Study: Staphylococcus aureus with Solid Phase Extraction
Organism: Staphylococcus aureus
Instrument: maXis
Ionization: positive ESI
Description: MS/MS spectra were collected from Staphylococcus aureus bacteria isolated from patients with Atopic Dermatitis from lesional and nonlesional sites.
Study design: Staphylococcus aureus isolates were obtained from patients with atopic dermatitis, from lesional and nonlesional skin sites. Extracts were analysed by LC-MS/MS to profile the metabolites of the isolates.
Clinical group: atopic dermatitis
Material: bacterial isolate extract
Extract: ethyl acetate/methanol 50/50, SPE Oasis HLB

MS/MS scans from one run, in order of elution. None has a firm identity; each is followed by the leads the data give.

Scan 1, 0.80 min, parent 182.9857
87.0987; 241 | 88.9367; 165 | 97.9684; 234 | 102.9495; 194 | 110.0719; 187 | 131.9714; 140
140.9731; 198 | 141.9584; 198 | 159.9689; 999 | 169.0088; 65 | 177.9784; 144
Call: Reads as inorganic or metal-containing ion. Confidence 0.80.

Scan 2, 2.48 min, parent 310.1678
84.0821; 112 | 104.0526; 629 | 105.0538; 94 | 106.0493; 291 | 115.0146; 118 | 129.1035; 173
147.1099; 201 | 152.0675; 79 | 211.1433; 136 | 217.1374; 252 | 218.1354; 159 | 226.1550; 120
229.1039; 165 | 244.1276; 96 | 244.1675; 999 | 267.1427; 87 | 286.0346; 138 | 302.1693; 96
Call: Low-mass fragments fit 129.1035 C6H13N2O+, 106.0493 C3H8NO3+, 84.0821 C5H10N+. Formula: undetermined. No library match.

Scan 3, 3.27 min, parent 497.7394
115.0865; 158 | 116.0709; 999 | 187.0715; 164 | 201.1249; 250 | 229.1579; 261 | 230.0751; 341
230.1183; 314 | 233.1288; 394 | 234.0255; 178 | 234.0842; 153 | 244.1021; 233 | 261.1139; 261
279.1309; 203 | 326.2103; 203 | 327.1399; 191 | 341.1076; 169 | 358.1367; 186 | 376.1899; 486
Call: Low-mass fragments fit 116.0709 C5H10NO2+, 115.0865 C5H11N2O+. Formula: undetermined. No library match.

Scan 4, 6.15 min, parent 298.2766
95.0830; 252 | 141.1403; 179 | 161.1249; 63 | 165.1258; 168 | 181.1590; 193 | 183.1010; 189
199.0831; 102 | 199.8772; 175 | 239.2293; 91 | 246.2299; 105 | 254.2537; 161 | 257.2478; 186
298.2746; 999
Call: Ion formula probably C18H36NO2+. A better scan would help confirm this.

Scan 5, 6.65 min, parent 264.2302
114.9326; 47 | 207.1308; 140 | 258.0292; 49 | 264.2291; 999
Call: Ion formula probably C15H31NNaO+. Another ion of the same compound would help confirm this.

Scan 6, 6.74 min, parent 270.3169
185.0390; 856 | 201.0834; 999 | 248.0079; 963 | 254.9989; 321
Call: Ion formula probably C18H40N+. A better scan would help confirm this.

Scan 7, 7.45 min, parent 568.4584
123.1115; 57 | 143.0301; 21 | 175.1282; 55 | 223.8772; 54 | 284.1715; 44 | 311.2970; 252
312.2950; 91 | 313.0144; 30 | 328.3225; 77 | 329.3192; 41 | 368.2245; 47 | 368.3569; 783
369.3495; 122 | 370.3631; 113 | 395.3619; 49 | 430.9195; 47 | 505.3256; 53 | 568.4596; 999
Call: Ion formula probably C33H62NO6+. A better scan would help confirm this.

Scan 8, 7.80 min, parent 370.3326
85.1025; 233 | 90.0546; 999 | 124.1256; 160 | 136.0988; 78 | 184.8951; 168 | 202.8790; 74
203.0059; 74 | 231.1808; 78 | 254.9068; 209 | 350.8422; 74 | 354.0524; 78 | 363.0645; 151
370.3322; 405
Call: Ion formula probably C22H44NO3+. A better scan would help confirm this. Confidence 0.85.

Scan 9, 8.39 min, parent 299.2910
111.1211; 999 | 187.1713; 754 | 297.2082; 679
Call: Ion formula C19H39O2+; adduct and structure open. A better scan would help confirm this.

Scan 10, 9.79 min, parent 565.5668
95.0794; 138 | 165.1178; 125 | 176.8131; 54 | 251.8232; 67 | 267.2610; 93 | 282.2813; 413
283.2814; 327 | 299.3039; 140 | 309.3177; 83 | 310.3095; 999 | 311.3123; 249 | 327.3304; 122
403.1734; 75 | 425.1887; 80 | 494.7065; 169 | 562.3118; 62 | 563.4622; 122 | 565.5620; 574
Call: Fragment formulas: 310.3095 C20H40NO+, 282.2813 C18H36NO+. Ion formula probably C36H73N2O2+. Confidence 0.53.
Ranked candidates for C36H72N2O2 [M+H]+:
0.17 N-[2-(hexadecanoylamino)ethyl]octadecanamide, CCCCCCCCCCCCCCCCCC(=O)NCCNC(=O)CCCCCCCCCCCCCCC
0.06 N-[4-(hexadecanoylamino)butyl]hexadecanamide, CCCCCCCCCCCCCCCC(=O)NCCCCNC(=O)CCCCCCCCCCCCCCC
0.77 something else

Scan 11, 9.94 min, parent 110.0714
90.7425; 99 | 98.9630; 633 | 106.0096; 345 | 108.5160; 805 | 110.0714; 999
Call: Ion formula probably C5H8N3+. A better scan would help confirm this. Some main peaks are unassigned, so the spectrum may be mixed.

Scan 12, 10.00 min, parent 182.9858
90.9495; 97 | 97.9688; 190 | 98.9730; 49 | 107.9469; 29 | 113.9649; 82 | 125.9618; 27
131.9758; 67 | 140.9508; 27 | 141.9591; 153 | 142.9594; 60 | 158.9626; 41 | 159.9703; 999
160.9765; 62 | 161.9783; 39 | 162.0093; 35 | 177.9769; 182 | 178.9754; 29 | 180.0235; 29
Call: Reads as inorganic or metal-containing ion. Confidence 0.80.
